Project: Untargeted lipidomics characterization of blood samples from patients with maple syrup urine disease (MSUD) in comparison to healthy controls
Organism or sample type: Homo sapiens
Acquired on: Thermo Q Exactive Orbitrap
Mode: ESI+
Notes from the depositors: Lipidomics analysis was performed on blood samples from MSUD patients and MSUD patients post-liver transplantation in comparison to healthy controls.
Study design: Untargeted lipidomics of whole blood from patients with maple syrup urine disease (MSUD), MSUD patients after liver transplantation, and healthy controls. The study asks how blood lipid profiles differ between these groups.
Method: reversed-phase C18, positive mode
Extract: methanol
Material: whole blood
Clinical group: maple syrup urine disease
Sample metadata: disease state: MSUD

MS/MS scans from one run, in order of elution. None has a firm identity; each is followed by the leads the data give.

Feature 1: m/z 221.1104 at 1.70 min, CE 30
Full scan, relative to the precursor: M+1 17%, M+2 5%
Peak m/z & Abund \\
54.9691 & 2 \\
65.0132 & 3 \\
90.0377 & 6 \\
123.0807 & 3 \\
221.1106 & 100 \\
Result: [M+H]+ of C12H16N2S, probably Xylazine, Cc1cccc(C)c1NC1=NCCCS1. Estimated probability 0.71.
Candidates for C12H16N2S [M+H]+, with the chance of each: Xylazine, Cc1cccc(C)c1NC1=NCCCS1 0.71 | none of these 0.29
Annotated peaks: 221.1106 = precursor | 90.0377 = C3H8NS+ (C9H9N lost) | 65.0132 = C3HN2+ (C9H16S lost)

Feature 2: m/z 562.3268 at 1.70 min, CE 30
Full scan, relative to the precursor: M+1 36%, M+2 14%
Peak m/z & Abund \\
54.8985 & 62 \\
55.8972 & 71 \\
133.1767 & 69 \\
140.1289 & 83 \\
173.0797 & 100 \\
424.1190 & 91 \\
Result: Ion formula C26H54KNO7P+; adduct and structure open. Another ion of the same compound would help confirm this. Some main peaks are unassigned, so the spectrum may be mixed.

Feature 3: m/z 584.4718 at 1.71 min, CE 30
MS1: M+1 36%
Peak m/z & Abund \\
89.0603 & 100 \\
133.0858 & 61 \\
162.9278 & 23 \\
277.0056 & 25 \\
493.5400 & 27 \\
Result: Tentatively CCCCCCCCCCCCCCOCCOCCOCCOCCOCCOCCOCCOCCO or a related isomer (C30H62O9, [M+NH4]+). Estimated probability 0.51.
Candidates for C30H62O9 [M+NH4]+, with the chance of each: CCCCCCCCCCCCCCOCCOCCOCCOCCOCCOCCOCCOCCO 0.42 | CCCCCCCCOCCOCCOCCOCCOCCOCCOCCOCCOCCCCCC 0.06 | CCCCCCCOCCOCCOCCOCCOCCOCCOCCOCCOCCCCCCC 0.06 | none of these 0.46
Annotated peaks: 133.0858 = C6H13O3+ | 89.0603 = C4H9O2+

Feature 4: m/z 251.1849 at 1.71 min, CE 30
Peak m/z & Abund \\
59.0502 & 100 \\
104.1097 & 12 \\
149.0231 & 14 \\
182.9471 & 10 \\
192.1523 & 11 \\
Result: [M+H]+ of C12H26O5; best candidate, uncertain: Tetrapropylene glycol, CC(O)COC(C)COC(C)COC(C)CO. Class: Organooxygen compounds. This scan alone may not settle the call. Estimated probability 0.63. The spectrum may be mixed.
Candidates for C12H26O5 [M+H]+, with the chance of each: Tetrapropylene glycol, CC(O)COC(C)COC(C)COC(C)CO 0.63 | none of these 0.37
Annotated peaks: 59.0502 = C3H7O+ (C9H20O4 lost)

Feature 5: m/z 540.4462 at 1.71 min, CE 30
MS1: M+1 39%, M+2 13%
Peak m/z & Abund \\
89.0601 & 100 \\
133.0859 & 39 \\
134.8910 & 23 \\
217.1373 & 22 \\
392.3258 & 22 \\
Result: Ion formula probably C28H62NO8+. Estimated probability 0.64.
Candidates for C28H58O8 [M+NH4]+, with the chance of each: CCCCCCCCCCCCCCOCCOCCOCCOCCOCCOCCOCCO 0.35 | none of these 0.65

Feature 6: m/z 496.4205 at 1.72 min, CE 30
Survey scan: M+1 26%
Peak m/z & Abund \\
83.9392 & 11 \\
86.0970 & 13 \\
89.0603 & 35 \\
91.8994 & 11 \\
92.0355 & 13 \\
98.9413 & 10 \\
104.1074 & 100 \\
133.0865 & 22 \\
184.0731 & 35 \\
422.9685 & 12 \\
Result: No confident match or formula.

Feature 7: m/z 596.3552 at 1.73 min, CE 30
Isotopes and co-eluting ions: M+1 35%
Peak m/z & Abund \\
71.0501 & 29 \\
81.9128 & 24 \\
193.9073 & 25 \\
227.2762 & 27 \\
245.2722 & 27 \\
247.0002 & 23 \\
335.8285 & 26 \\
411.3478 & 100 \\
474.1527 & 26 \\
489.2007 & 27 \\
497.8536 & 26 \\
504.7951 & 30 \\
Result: Ion formula probably C28H55NO10P+. Some main peaks are unassigned, so the spectrum may be mixed.

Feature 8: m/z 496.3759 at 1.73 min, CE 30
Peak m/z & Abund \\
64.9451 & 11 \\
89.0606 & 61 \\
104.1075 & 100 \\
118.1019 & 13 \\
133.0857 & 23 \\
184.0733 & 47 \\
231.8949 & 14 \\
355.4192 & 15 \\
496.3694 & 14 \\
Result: A weak lead: LPC O-17:0, C25H54NO6P, [M+H]+. Estimated probability 0.57. The spectrum may be mixed.
Annotated peaks: 184.0733 = C5H15NO4P+ | 104.1075 = C5H14NO+

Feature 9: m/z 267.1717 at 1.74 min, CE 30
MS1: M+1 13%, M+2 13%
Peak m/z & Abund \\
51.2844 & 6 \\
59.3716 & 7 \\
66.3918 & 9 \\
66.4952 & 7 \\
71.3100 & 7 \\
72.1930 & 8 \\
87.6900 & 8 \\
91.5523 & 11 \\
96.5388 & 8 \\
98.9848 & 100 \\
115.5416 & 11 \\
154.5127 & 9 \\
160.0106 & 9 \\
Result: Ion formula C12H28O4P+; adduct and structure open. Class: Organic phosphoric acids and derivatives. This scan alone may not settle the call. Estimated probability 0.98.
Candidates for C12H27O4P [M+H]+, with the chance of each: Tributyl phosphate, CCCCOP(=O)(OCCCC)OCCCC 0.31 | Triisobutyl phosphate, CC(C)COP(=O)(OCC(C)C)OCC(C)C 0.05 | none of these 0.64
Annotated peaks: 98.9848 = H4O4P+ (C12H24 lost)

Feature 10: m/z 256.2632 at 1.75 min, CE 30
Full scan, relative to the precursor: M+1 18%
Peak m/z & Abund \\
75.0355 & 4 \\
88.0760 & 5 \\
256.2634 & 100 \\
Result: Ion formula probably C16H34NO+. This scan alone may not settle the call. Estimated probability 0.90.
Candidates for C16H33NO [M+H]+, with the chance of each: Palmitamide, CCCCCCCCCCCCCCCC(N)=O 0.22 | none of these 0.78
Annotated peaks: 256.2634 = precursor | 88.0760 = C4H10NO+ (C12H24 lost)

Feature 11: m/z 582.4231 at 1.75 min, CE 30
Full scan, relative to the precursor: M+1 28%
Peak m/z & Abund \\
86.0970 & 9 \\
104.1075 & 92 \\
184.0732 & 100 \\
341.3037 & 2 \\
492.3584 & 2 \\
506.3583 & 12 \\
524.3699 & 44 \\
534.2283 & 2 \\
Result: No annotation.

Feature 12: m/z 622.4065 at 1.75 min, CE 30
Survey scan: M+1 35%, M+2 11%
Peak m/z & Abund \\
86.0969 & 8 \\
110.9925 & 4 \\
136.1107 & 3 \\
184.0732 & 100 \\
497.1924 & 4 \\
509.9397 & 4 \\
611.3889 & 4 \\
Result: Likely the lipid PC 23:1;O (C31H60NO9P, [M+H]+). Estimated probability 0.80.
Annotated peaks: 184.0732 = C5H15NO4P+ | 86.0969 = C5H12N+

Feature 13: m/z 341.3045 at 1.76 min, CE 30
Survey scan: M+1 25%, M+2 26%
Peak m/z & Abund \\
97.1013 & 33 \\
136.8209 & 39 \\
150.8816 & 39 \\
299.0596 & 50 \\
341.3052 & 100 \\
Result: Ion formula C21H41O3+; adduct and structure open. This scan alone may not settle the call.

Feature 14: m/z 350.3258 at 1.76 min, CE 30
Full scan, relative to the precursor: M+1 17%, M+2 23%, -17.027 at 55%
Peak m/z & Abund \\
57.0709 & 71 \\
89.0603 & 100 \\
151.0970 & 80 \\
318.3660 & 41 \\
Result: Tentatively 2-[2-(2-tridecoxyethoxy)ethoxy]ethanol, CCCCCCCCCCCCCOCCOCCOCCO or a related isomer (C19H40O4, [M+NH4]+). Class: Organooxygen compounds. Estimated probability 0.55.
Candidates for C19H40O4 [M+NH4]+, with the chance of each: 2-[2-(2-tridecoxyethoxy)ethoxy]ethanol, CCCCCCCCCCCCCOCCOCCOCCO 0.55 | 2-[2-[2-(11-methyldodecoxy)ethoxy]ethoxy]ethanol, CC(C)CCCCCCCCCCOCCOCCOCCO 0.04 | 2-[2-(2-tridecan-6-yloxyethoxy)ethoxy]ethanol, CCCCCCCC(CCCCC)OCCOCCOCCO 0.03 | none of these 0.38
Annotated peaks: 151.0970 = C6H15O4+ (C13H29N lost) | 57.0709 = C4H9+

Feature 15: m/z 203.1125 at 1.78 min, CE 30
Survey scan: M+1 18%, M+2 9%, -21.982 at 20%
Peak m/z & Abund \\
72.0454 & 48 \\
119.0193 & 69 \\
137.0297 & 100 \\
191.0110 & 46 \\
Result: Probably not a sample metabolite as such: magnesium adduct ion, MgC8H19O4+. This scan alone may not settle the call. Estimated probability 0.78.

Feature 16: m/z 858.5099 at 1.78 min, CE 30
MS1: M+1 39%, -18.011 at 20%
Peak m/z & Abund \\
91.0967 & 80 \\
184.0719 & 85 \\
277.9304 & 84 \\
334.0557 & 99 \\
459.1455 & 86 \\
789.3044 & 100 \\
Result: Ion formula probably C42H78NNaO13P+. Another ion of the same compound would help confirm this. Estimated probability 0.53.

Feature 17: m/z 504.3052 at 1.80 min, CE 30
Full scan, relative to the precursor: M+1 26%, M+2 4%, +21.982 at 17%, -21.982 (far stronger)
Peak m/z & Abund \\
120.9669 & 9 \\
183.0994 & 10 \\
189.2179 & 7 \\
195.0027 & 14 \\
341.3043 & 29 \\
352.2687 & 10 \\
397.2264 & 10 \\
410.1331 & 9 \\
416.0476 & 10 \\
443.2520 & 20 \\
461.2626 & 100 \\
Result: Ion formula C23H48NNaO7P+; adduct and structure open. This scan alone may not settle the call.

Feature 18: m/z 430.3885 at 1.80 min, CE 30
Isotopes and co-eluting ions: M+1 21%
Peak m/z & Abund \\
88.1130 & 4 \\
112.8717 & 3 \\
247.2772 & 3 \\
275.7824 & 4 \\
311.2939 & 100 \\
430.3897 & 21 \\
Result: Ion formula C25H52NO4+; adduct and structure open. This scan alone may not settle the call.

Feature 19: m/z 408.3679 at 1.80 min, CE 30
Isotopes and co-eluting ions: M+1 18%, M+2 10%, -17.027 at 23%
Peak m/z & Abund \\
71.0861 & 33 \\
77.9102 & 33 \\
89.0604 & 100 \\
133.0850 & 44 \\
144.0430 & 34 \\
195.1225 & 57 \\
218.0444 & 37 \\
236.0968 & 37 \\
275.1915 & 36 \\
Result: Ion formula probably C22H50NO5+.

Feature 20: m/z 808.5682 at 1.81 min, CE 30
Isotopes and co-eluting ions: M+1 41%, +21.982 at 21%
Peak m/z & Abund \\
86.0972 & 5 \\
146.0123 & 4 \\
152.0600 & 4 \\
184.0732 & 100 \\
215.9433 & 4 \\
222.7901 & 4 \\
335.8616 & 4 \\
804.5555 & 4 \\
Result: Tentatively CCCCCCCCCCCCCCCC(=O)OCC(COP(=O)([O-])OCC[N+](C)(C)C)OC(=O)CCCCCCCC1OOC(CCCCCCCC)O1 or a related isomer (C42H82NO11P, [M+H]+). Class: Glycerophospholipids. Estimated probability 0.60.
Candidates for C42H82NO11P [M+H]+, with the chance of each: CCCCCCCCCCCCCCCC(=O)OCC(COP(=O)([O-])OCC[N+](C)(C)C)OC(=O)CCCCCCCC1OOC(CCCCCCCC)O1 0.60 | none of these 0.40
Annotated peaks: 184.0732 = C5H15NO4P+ | 86.0972 = C5H12N+

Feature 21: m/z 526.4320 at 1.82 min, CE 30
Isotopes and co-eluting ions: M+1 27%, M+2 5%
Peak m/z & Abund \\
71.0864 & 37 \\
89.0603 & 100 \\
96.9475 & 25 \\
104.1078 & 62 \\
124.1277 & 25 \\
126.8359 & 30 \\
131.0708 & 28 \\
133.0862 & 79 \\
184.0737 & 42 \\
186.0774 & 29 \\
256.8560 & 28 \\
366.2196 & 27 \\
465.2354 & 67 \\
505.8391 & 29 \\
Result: No confident match or formula.

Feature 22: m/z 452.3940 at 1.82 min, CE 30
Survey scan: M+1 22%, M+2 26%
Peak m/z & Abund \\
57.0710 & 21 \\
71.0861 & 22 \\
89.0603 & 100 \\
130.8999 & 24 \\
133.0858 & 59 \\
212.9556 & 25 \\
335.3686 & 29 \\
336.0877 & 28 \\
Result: Ion formula probably C24H54NO6+. Estimated probability 0.61.
Candidates for C24H50O6 [M+NH4]+, with the chance of each: CCCCCCCCCCCCCCOCCOCCOCCOCCOCCO 0.17 | none of these 0.83
Annotated peaks: 71.0861 = C5H11+ | 57.0710 = C4H9+

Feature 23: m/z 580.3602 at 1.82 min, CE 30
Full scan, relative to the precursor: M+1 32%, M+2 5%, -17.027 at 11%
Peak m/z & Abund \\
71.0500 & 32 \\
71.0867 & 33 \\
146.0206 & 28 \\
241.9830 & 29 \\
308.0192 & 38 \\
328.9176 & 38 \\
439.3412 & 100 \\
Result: Ion formula C28H55NO9P+; adduct and structure open. This scan alone may not settle the call.

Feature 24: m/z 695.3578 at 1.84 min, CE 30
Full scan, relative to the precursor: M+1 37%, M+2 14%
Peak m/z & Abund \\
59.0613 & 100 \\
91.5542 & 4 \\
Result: Ion formula probably C35H57N2O8P2+. Another ion of the same compound would help confirm this. Estimated probability 0.76.
Annotated peaks: 59.0613 = C2H7N2+

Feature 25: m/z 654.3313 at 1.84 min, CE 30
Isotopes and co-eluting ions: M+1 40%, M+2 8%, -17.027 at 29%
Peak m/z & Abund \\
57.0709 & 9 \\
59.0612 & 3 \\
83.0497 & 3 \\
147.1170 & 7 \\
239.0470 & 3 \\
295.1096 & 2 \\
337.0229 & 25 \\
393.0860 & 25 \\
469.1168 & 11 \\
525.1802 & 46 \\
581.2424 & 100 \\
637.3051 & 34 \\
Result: [M+NH4]+ of C33H50O8P2; best candidate, uncertain: CC(C)(C)c1ccc(OP2(=O)OCC3(CO2)COP(=O)(Oc2ccc(C(C)(C)C)cc2C(C)(C)C)OC3)c(C(C)(C)C)c1. Estimated probability 0.66.
Candidates for C33H50O8P2 [M+NH4]+, with the chance of each: CC(C)(C)c1ccc(OP2(=O)OCC3(CO2)COP(=O)(Oc2ccc(C(C)(C)C)cc2C(C)(C)C)OC3)c(C(C)(C)C)c1 0.66 | none of these 0.34
Annotated peaks: 637.3051 = C33H51O8P2+ (NH3 lost) | 581.2424 = C29H43O8P2+ (C4H11N lost) | 525.1802 = C25H35O8P2+ (C8H19N lost) | 393.0860 = C15H23O8P2+ | 147.1170 = C11H15+ | 57.0709 = C4H9+

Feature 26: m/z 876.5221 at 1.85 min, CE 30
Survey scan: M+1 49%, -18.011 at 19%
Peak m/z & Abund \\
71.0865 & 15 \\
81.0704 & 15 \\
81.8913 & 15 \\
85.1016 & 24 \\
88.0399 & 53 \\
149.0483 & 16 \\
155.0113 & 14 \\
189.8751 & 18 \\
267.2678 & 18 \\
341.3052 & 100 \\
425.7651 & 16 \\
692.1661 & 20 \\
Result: Unassigned.

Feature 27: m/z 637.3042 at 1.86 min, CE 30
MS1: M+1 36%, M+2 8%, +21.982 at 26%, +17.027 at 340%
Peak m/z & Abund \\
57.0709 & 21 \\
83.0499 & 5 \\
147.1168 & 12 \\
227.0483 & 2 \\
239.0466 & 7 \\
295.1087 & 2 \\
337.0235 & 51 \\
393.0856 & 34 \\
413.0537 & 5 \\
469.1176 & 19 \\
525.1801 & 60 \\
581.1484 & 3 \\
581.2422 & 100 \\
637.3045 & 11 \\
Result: Ion formula probably C33H51O8P2+. Estimated probability 0.77.
Annotated peaks: 637.3045 = precursor | 581.2422 = C29H43O8P2+ (C4H8 lost) | 525.1801 = C25H35O8P2+ (C8H16 lost) | 469.1176 = C21H27O8P2+ (C12H24 lost) | 147.1168 = C11H15+ | 83.0499 = C5H7O+ | 57.0709 = C4H9+

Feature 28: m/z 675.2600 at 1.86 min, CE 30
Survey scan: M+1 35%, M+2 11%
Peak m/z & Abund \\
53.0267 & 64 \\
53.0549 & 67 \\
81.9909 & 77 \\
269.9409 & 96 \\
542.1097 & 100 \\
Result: Ion formula probably C33H50KO8P2+. Another ion of the same compound would help confirm this. Some main peaks are unassigned, so the spectrum may be mixed.

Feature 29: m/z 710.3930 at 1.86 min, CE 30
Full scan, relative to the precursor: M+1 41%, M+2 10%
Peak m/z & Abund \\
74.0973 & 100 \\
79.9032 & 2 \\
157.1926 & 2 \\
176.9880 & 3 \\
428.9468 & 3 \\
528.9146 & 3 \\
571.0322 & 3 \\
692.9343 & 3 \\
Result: Tentative formulas, best first: C33H60NO15+ (score 0.45, explains 55%).
